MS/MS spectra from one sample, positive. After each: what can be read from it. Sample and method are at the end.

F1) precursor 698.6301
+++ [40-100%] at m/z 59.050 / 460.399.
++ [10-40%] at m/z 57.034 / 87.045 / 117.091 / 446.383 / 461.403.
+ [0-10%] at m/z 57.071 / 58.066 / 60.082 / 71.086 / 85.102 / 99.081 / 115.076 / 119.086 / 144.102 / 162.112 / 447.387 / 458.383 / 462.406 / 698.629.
Small ions: 117.091 C6H13O2+, 115.076 C6H11O2+, 87.045 C4H7O2+, 71.086 C5H11+, 59.050 C3H7O+. No formula scored well. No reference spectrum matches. RT 3375 s.

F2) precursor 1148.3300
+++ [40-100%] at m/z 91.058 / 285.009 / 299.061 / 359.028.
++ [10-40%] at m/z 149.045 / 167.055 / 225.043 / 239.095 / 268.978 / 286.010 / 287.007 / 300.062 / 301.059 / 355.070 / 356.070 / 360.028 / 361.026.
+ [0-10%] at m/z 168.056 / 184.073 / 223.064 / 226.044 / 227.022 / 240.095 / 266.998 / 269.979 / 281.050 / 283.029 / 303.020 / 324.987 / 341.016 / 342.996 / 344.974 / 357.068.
Likely siloxane background ion. RT 3364 s.

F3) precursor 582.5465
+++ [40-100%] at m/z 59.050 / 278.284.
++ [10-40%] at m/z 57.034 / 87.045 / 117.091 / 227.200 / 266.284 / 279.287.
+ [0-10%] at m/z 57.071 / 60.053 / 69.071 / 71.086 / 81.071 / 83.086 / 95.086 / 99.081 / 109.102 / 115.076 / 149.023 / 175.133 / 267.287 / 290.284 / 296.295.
Small ions: 117.091 C6H13O2+, 115.076 C6H11O2+, 99.081 C6H11O+, 95.086 C7H11+, 87.045 C4H7O2+, 81.071 C6H9+, 71.086 C5H11+, 59.050 C3H7O+, 57.034 C3H5O+. No formula scored well. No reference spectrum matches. RT 3359 s.

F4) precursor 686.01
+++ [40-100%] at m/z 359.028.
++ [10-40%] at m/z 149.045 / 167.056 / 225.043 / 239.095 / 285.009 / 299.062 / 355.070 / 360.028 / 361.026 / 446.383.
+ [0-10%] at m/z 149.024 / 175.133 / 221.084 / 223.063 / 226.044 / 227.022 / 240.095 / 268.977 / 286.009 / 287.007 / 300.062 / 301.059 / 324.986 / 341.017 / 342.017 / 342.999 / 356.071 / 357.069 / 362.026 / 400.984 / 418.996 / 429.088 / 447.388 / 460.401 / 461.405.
Likely siloxane background ion. RT 3357 s.

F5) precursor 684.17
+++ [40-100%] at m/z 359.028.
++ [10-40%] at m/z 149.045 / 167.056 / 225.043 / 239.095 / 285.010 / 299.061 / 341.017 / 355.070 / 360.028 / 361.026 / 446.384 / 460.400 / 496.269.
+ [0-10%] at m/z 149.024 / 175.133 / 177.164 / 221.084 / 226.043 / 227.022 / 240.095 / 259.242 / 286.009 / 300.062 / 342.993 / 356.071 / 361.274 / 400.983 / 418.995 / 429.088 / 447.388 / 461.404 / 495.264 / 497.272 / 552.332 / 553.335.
Likely siloxane background ion. RT 3370 s.

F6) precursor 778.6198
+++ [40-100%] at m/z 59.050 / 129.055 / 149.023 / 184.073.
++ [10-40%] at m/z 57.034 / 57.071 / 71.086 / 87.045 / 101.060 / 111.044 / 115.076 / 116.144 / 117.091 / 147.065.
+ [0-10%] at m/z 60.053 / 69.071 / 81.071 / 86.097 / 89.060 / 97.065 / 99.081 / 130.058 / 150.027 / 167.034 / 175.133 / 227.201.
Small ions: 129.055 C6H9O3+, 117.091 C6H13O2+, 116.144 C7H18N+, 115.076 C6H11O2+, 111.044 C6H7O2+, 101.060 C5H9O2+, 99.081 C6H11O+, 87.045 C4H7O2+, 86.097 C5H12N+, 71.086 C5H11+, 59.050 C3H7O+. No formula scored well. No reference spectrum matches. RT 3379 s.

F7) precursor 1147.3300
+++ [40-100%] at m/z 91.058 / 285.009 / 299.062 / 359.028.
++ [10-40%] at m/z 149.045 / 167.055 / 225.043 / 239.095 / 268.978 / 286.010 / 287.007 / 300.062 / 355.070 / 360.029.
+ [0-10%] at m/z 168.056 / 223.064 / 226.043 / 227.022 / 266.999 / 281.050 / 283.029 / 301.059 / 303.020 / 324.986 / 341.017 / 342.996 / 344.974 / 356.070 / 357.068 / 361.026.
Likely siloxane background ion. RT 3375 s.

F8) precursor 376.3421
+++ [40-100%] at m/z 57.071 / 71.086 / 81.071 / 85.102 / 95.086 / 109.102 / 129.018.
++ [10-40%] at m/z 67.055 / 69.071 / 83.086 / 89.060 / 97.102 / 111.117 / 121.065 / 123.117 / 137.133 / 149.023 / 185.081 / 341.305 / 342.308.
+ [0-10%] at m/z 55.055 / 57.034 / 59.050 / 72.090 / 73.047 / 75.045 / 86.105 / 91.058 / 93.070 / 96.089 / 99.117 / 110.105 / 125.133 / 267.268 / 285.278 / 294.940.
Small ions: 123.117 C9H15+, 121.065 C8H9O+, 111.117 C8H15+, 109.102 C8H13+, 99.117 C7H15+, 97.102 C7H13+, 95.086 C7H11+, 89.060 C4H9O2+, 85.102 C6H13+, 83.086 C6H11+, 81.071 C6H9+, 75.045 C3H7O2+, 71.086 C5H11+, 69.071 C5H9+, 67.055 C5H7+, 59.050 C3H7O+. No formula scored well. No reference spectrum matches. RT 3356 s.

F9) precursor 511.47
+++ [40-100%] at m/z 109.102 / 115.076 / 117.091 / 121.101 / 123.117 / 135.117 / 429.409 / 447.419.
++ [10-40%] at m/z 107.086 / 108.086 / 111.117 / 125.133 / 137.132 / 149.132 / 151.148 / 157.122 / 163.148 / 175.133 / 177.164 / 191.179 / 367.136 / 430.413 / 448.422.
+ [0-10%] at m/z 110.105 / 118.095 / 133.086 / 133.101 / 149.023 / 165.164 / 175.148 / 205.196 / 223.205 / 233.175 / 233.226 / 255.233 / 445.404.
Small ions: 165.164 C12H21+, 125.133 C9H17+, 123.117 C9H15+, 121.101 C9H13+, 117.091 C6H13O2+, 115.076 C6H11O2+, 111.117 C8H15+, 109.102 C8H13+, 107.086 C8H11+. No formula scored well. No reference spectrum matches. RT 3362 s.

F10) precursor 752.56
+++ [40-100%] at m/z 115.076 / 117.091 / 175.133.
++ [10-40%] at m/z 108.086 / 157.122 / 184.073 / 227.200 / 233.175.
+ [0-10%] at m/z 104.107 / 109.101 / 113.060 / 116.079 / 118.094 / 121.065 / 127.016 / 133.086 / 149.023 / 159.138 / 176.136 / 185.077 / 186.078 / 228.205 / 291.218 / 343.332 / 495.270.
Small ions: 117.091 C6H13O2+, 115.076 C6H11O2+, 104.107 C5H14NO+. No formula scored well. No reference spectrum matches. RT 3373 s.

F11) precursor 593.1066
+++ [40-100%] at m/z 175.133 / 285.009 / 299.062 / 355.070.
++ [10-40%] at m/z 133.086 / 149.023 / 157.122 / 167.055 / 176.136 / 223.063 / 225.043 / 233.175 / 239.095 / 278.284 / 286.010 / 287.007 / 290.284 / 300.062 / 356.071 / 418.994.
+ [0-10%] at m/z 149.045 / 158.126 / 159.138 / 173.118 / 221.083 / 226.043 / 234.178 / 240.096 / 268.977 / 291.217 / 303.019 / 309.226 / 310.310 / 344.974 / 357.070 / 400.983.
Likely siloxane background ion. RT 3368 s.

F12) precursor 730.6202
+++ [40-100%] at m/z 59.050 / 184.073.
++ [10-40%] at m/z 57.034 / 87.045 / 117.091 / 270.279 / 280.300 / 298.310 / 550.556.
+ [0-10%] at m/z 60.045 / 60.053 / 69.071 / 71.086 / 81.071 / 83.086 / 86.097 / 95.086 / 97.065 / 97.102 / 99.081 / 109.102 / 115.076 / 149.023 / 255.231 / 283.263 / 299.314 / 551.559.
Small ions: 117.091 C6H13O2+, 115.076 C6H11O2+, 99.081 C6H11O+, 95.086 C7H11+, 87.045 C4H7O2+, 86.097 C5H12N+, 81.071 C6H9+, 60.045 C2H6NO+, 59.050 C3H7O+. No formula scored well. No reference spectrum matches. RT 3380 s.

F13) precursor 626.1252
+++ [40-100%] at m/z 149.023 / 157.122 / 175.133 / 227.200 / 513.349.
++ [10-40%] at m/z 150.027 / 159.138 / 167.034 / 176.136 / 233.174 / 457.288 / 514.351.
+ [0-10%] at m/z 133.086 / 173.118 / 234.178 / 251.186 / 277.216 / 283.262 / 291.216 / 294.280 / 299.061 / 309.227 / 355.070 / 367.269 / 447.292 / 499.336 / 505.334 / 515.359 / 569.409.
Small ions: 173.118 C9H17O3+. No formula scored well. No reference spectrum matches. RT 3371 s.

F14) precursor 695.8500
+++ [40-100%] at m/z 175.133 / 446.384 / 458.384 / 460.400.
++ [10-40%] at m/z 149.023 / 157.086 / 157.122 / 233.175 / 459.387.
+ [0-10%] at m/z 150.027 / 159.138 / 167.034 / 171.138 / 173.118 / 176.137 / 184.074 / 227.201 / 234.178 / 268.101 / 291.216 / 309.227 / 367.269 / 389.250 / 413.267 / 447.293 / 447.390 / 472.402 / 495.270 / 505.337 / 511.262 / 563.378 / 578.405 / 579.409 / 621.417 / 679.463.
Small ions: 159.138 C9H19O2+, 157.086 C8H13O3+. No formula scored well. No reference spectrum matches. RT 3376 s.

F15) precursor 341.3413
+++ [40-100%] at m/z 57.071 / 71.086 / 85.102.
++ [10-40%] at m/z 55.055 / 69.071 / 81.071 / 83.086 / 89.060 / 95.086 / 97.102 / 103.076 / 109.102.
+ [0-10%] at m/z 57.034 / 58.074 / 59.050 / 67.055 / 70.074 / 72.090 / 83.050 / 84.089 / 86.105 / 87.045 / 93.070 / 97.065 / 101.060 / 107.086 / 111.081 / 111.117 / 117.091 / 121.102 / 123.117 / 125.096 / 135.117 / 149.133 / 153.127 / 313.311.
Small ions: 123.117 C9H15+, 121.102 C9H13+, 111.117 C8H15+, 111.081 C7H11O+, 109.102 C8H13+, 107.086 C8H11+, 103.076 C5H11O2+, 101.060 C5H9O2+, 97.102 C7H13+, 97.065 C6H9O+, 95.086 C7H11+, 93.070 C7H9+, 89.060 C4H9O2+, 87.045 C4H7O2+, 85.102 C6H13+, 83.086 C6H11+, 81.071 C6H9+, 71.086 C5H11+, 69.071 C5H9+, 67.055 C5H7+, 59.050 C3H7O+. No formula scored well. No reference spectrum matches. RT 3362 s.

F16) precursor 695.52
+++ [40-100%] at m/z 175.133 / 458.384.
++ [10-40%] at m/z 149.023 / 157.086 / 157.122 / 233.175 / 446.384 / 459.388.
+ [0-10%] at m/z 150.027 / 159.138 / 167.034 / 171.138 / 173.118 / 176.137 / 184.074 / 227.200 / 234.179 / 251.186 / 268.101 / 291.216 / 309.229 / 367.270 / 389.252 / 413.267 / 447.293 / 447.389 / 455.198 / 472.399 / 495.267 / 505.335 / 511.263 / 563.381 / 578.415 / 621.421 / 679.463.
Small ions: 171.138 C10H19O2+, 159.138 C9H19O2+. No formula scored well. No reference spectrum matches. RT 3376 s.

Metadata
Sample origin: Theonella swinhoei
Mass spectrometer: Q Exactive
Study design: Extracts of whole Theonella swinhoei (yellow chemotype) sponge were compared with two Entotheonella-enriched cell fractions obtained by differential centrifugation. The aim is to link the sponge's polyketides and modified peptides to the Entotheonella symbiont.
This injection: material: whole sponge; strain: yellow chemotype
Data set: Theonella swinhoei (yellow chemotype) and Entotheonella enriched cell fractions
